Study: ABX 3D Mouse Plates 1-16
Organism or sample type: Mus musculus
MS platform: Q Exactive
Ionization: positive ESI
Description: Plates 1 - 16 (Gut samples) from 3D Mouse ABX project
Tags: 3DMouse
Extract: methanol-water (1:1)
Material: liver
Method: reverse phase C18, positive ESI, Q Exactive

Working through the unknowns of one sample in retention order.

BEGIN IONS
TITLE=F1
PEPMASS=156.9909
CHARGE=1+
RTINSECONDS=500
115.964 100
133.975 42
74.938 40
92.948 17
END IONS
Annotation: Likely inorganic or metal-containing ion.

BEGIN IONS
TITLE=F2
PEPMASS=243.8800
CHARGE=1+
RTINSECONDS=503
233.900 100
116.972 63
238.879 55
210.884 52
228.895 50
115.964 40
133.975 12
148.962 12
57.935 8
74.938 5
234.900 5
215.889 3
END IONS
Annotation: Likely inorganic or metal-containing ion.

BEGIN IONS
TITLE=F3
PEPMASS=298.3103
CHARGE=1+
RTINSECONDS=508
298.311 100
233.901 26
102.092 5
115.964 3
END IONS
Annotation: Composition C19H40NO+; not identified further. A better scan would help confirm this.
